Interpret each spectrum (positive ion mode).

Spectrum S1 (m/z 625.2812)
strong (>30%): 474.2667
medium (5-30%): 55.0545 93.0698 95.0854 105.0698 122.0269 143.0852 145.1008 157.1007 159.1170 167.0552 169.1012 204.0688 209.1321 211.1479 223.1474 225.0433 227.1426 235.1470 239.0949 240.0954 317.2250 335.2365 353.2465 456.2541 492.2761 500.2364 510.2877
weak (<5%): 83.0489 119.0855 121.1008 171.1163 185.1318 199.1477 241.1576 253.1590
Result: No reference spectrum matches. Formula: undetermined. Small ions: 159.1170 C12H15+, 157.1007 C12H13+, 145.1008 C11H13+, 143.0852 C11H11+, 95.0854 C7H11+. tR 307 s.

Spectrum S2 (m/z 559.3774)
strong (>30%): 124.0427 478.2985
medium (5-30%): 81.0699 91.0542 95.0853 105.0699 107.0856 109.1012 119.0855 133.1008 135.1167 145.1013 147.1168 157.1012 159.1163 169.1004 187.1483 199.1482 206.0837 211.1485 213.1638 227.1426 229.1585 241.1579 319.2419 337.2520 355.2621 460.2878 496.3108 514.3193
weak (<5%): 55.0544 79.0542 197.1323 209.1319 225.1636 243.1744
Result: C29H55N2O6S+; most likely C29H51NO6S as [M+NH4]+. No structure assigned. Likely class: Steroids and steroid derivatives. Estimated probability 0.88. tR 309 s.

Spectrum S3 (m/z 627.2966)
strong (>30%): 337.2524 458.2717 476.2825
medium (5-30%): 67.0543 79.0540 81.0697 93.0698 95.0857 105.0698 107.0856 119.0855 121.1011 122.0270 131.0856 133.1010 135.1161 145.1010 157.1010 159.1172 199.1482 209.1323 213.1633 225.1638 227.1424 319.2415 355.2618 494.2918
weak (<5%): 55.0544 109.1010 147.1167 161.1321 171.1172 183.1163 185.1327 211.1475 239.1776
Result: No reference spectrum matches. Formula: undetermined. Small ions: 159.1172 C12H15+, 107.0856 C8H11+, 95.0857 C7H11+, 93.0698 C7H9+, 81.0697 C6H9+. tR 314 s.

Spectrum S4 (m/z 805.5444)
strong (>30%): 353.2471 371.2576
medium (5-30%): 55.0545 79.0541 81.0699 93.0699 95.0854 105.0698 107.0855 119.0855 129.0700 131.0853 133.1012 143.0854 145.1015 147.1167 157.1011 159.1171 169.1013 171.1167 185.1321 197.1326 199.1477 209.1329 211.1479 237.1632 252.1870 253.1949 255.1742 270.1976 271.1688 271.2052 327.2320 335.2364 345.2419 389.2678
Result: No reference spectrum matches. Formula: undetermined. Small ions: 159.1171 C12H15+, 145.1015 C11H13+, 105.0698 C8H9+, 95.0854 C7H11+, 81.0699 C6H9+. tR 314 s.

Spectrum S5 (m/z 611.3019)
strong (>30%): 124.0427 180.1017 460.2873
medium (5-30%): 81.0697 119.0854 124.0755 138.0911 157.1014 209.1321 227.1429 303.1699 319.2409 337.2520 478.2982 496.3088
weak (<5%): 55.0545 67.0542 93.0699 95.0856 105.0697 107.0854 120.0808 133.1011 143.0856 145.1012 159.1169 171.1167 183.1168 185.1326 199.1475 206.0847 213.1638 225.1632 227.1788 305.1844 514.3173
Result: Best ion formula, uncertain: C27H43N6O10+. The call may need more than this one scan. Estimated probability 0.71. tR 318 s.

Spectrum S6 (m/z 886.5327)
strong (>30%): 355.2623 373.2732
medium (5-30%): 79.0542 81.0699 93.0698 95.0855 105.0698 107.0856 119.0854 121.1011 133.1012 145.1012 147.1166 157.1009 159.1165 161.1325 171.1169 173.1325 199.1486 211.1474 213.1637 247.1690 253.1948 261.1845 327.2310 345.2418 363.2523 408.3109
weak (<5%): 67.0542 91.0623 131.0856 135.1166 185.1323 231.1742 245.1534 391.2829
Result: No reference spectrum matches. Formula: undetermined. Small ions: 159.1165 C12H15+, 145.1012 C11H13+, 119.0854 C9H11+, 107.0856 C8H11+, 105.0698 C8H9+. tR 337 s.

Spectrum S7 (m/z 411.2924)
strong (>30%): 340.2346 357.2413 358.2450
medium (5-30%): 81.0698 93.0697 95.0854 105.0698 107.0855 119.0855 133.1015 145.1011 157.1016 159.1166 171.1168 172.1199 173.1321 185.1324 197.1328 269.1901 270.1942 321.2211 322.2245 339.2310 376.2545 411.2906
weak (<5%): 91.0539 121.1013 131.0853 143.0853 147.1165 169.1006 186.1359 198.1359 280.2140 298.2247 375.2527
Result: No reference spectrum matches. Formula: undetermined. Small ions: 171.1168 C13H15+, 159.1166 C12H15+, 157.1016 C12H13+, 107.0855 C8H11+, 93.0697 C7H9+. tR 340 s.

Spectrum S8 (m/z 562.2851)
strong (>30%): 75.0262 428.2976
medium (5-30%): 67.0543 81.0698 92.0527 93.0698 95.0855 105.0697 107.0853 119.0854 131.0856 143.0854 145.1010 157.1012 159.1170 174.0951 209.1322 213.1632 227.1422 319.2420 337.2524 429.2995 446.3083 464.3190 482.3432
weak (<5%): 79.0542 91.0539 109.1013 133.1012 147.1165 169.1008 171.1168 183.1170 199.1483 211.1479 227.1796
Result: C27H48NO7S2+; most likely C27H47NO7S2 as [M+H]+. No structure assigned. Likely class: Steroids and steroid derivatives. Estimated probability 0.72. tR 346 s.
Ranked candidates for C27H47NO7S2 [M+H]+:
0.12 CSCCNC(=O)CCC(C)C1CCC2C3C(O)CC4CC(OS(=O)(=O)O)CCC4(C)C3CC(O)C12C (in silico)
0.04 CSCCNC(=O)CCC(C)C1CCC2C3C(OS(=O)(=O)O)CC4CC(O)CCC4(C)C3CC(O)C12C (in silico)
0.84 something else

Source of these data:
Sample origin: Mus musculus
Mass spectrometer: Q Exactive
Preparation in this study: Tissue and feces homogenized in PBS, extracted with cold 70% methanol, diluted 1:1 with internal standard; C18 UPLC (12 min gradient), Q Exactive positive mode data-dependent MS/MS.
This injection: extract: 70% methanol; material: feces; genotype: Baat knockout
Study: BAAT knockout mouse metabolome
